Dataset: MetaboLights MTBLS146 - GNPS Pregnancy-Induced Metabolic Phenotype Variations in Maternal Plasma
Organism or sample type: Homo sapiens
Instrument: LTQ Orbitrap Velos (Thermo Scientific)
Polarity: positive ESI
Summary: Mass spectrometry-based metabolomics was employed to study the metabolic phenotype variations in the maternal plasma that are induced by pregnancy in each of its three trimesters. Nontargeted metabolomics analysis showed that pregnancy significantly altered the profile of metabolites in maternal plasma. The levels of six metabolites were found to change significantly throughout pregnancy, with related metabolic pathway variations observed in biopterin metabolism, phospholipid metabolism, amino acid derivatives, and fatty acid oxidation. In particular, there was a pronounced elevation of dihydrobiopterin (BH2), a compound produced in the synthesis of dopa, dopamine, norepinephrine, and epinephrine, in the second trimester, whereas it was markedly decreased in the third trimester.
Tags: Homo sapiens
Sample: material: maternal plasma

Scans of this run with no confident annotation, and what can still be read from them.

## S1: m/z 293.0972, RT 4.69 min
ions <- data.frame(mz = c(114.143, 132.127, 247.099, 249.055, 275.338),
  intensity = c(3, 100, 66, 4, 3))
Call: Tentative composition C10H17N2O8+. Another ion of the same compound would help confirm this. Much of the strong signal is not assigned to this ion.

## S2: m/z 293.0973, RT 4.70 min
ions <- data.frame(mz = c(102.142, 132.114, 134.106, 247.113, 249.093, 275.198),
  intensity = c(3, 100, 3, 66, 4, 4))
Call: Tentatively EDTA, O=C(O)CN(CCN(CC(=O)O)CC(=O)O)CC(=O)O or a related isomer (C10H16N2O8, [M+H]+). Another ion of the same compound would help confirm this. (p = 0.63)

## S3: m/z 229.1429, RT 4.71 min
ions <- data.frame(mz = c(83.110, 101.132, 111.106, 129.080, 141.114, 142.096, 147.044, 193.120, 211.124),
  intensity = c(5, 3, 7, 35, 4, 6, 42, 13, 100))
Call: Ion formula C12H21O4+; adduct and structure open. A better scan would help confirm this. Much of the strong signal is not assigned to this ion.

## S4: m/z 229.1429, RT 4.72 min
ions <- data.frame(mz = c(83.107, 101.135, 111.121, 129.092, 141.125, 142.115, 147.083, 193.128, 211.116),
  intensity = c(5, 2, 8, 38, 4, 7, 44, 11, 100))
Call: Tentative composition C12H21O4+. A better scan would help confirm this. Much of the strong signal is not assigned to this ion.

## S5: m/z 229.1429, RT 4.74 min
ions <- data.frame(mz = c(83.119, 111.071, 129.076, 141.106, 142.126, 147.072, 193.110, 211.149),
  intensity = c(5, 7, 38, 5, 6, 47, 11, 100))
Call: Ion formula C12H21O4+; adduct and structure open. A better scan would help confirm this. Much of the strong signal is not assigned to this ion.

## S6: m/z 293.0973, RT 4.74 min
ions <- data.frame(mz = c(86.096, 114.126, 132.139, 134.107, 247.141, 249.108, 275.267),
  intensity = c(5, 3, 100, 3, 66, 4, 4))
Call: Tentative composition C10H17N2O8+. Another ion of the same compound would help confirm this. Much of the strong signal is not assigned to this ion.

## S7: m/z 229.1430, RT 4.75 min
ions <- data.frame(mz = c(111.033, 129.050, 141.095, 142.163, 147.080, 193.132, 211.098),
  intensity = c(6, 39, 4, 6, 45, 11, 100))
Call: Tentative composition C12H21O4+. A better scan would help confirm this. Much of the strong signal is not assigned to this ion.

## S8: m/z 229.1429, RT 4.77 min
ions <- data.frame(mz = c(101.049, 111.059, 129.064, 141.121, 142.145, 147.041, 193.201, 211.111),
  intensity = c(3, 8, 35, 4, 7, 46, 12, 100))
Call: Tentative composition C12H21O4+. A better scan would help confirm this. Much of the strong signal is not assigned to this ion.
